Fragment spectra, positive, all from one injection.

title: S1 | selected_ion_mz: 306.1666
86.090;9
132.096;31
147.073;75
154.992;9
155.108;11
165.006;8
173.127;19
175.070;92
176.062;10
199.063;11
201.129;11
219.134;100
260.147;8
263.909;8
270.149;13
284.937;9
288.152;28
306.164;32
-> C12H24N3O6+; most likely C12H23N3O6 as [M+H]+. No structure assigned. This scan alone may not settle the call. Eluted at 55 s.
Ranked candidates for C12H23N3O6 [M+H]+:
- Ser-Ser-Leu, CC(C)CC(NC(=O)C(CO)NC(=O)C(N)CO)C(=O)O, p=0.30
- Ser-Ser-Ile, CCC(C)C(NC(=O)C(CO)NC(=O)C(N)CO)C(=O)O, p=0.10
- something else, p=0.60
Assigned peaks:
- 173.127 C8H17N2O2+
- 175.070 C6H11N2O4+
- 219.134 C9H19N2O4+ (C3H5NO2 lost)
- 288.152 C12H22N3O5+ (H2O lost)
- 306.164 C12H24N3O6+ (precursor)

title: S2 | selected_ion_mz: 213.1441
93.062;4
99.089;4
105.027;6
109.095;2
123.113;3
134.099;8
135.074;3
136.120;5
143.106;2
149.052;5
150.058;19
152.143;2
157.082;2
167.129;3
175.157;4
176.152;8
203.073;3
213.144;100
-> Losses from the precursor: C4H8 to 157.082. Eluted at 200 s.

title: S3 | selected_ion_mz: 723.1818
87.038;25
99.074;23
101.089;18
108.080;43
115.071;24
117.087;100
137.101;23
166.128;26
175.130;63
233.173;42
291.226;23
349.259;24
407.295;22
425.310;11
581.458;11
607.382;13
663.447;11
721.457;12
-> Unknown. Eluted at 368 s.

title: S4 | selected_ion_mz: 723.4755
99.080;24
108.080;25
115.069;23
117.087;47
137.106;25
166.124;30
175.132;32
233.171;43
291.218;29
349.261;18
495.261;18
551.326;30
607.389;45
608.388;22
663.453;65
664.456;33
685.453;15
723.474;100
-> Losses from the precursor: C2H4O2 to 663.453. Eluted at 376 s.

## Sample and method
Species: Homo sapiens
MS platform: maXis
Sample: material: skin; clinical group: healthy
Title: DrugMetabolism
